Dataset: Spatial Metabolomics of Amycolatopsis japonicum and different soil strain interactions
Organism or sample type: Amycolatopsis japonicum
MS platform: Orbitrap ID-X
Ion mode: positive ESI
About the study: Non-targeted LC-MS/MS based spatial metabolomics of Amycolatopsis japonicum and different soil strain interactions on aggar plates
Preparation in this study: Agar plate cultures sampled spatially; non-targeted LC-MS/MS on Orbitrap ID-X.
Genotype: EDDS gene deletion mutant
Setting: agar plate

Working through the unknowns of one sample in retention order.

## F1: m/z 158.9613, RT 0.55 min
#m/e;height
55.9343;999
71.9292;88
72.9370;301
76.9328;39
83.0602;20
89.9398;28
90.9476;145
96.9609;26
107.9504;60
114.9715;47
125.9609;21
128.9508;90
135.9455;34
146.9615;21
Likely inorganic or metal-containing ion.

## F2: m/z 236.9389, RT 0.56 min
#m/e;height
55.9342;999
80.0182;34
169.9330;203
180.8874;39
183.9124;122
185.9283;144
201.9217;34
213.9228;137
Likely inorganic or metal-containing ion.

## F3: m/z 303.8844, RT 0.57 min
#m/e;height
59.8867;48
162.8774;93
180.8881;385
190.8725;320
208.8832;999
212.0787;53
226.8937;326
Likely inorganic or metal-containing ion.

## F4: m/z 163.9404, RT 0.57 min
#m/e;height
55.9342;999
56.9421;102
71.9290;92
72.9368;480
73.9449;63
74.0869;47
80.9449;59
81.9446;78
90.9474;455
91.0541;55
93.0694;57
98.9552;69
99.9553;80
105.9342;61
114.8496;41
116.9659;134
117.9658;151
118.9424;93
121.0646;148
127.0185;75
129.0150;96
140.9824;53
Likely inorganic or metal-containing ion.

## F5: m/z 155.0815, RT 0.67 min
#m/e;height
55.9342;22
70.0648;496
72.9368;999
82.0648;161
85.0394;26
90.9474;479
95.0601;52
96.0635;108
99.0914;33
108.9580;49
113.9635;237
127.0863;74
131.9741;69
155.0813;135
Ion formula probably C7H11N2O2+. Some main peaks are unassigned, so the spectrum may be mixed.

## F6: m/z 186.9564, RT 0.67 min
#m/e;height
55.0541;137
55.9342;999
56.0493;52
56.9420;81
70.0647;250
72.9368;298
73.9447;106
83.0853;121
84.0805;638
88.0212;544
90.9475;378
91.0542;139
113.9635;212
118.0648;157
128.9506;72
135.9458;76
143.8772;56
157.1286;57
Likely inorganic or metal-containing ion.

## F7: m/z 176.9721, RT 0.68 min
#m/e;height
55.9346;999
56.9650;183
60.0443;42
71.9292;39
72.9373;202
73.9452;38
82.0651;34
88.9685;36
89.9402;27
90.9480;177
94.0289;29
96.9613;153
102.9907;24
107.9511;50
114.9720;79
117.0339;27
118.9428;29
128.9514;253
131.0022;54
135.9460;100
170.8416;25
Likely inorganic or metal-containing ion.

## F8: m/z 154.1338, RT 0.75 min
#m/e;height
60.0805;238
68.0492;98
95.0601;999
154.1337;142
Tentatively 2-(1H-imidazol-5-yl)ethyl-trimethylazanium, C[N+](C)(C)CCc1cnc[nH]1 (C8H16N3, [M]+).
Chance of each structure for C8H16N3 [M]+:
2-(1H-imidazol-5-yl)ethyl-trimethylazanium, C[N+](C)(C)CCc1cnc[nH]1: 64%
something else: 36%
Peaks:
60.0805 C3H10N+ loss of C5H6N2
68.0492 C4H6N+ loss of C4H10N2
95.0601 C5H7N2+ loss of C3H9N
154.1337 C8H16N3+ (precursor)

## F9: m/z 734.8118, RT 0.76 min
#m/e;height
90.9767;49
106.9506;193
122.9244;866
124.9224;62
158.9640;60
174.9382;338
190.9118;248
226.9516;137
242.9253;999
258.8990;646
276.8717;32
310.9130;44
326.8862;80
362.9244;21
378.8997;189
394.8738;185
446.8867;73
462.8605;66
Reads as salt cluster ion (C10O10F15Na4K2+).

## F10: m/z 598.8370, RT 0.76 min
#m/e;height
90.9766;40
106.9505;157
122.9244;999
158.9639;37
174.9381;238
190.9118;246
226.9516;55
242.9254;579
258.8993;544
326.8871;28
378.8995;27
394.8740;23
Likely inorganic or metal-containing ion.

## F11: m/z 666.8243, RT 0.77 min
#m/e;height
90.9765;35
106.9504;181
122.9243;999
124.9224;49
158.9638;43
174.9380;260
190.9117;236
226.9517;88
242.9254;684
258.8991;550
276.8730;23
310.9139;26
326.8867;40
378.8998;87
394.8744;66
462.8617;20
Likely inorganic or metal-containing ion.

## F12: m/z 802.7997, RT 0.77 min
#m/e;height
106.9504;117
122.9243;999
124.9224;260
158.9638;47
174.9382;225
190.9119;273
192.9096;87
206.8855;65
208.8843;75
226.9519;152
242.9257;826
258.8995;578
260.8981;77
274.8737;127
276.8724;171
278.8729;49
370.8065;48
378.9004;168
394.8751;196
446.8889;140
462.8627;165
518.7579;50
Reads as salt cluster ion (C11H7O18F6Na8K2+).

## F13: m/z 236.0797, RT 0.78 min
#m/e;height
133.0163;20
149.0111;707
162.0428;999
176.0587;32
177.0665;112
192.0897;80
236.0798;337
Ion formula probably C9H15KN3O2+. Another ion of the same compound would help confirm this.
Peaks:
149.0111 C5H6KN2O+ loss of C4H9NO
162.0428 C6H9KN3+ loss of C3H6O2
192.0897 C8H15KN3+ loss of CO2
236.0798 C9H15KN3O2+ (precursor)

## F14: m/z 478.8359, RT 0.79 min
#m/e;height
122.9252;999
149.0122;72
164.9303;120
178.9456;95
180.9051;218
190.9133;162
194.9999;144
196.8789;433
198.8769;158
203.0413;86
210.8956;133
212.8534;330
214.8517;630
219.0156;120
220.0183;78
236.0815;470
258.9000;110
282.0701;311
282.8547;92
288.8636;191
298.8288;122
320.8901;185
Likely inorganic or metal-containing ion.

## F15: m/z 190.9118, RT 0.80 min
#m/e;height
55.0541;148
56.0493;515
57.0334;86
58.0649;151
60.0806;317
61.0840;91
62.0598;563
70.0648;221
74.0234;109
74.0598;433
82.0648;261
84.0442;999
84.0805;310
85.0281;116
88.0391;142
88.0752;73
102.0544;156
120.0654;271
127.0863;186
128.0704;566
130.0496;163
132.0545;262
No confident formula. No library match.
